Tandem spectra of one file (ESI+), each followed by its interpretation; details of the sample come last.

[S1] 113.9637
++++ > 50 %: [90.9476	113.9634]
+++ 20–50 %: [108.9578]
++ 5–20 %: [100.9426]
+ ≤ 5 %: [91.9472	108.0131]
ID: Reads as inorganic or metal-containing ion. Confidence 0.80. It comes off at 665 s.

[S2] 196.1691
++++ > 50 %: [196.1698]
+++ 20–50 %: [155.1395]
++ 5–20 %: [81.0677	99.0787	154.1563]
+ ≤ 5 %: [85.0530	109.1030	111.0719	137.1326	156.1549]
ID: Ion formula C12H22NO+; adduct and structure open. A better scan would help confirm this. It comes off at 660 s.

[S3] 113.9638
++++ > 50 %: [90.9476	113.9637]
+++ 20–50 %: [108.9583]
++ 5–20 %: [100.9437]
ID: Reads as inorganic or metal-containing ion. Confidence 0.80. It comes off at 666 s.

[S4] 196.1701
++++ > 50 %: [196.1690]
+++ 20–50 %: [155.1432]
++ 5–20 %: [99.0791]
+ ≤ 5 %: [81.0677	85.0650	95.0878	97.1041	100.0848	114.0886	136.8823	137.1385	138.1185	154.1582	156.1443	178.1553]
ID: Ion formula C12H22NO+; adduct and structure open. A better scan would help confirm this. Confidence 0.95. It comes off at 661 s.
Assigned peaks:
- 85.0650 = C5H9O+
- 154.1582 = C10H20N+ (loss of C2H2O)
- 155.1432 = C10H19O+ (loss of C2H3N)
- 196.1690 = C12H22NO+ precursor

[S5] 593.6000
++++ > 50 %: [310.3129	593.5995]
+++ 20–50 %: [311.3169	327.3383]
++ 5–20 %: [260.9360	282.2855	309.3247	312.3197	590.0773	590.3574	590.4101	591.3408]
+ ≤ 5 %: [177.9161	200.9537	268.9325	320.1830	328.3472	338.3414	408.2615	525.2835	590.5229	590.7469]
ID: Best ion formula, uncertain: C38H77N2O2+. It comes off at 650 s.

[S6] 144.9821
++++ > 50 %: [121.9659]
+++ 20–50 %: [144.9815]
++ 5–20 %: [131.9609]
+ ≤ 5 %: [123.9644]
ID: Reads as inorganic or metal-containing ion. Confidence 0.80. It comes off at 662 s.

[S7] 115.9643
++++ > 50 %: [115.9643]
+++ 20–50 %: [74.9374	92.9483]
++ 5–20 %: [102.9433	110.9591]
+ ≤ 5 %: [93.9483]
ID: Reads as inorganic or metal-containing ion. Confidence 0.80. It comes off at 664 s.

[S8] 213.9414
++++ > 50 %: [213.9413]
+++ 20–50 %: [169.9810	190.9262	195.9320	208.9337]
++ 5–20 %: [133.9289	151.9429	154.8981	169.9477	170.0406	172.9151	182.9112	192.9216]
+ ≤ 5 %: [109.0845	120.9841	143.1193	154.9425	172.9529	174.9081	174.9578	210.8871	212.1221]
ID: Reads as inorganic or metal-containing ion. Confidence 0.65. It comes off at 664 s.

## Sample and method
Organism or sample type: Homo sapiens
Acquired on: maXis
Preparation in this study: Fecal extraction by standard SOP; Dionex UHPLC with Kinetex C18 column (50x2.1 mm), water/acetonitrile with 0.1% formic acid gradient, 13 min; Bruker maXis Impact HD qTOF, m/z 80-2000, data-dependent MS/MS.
Material: feces
Study: Danone fermentation study
Tags: fecal, fermentation, fermented foods
Accession: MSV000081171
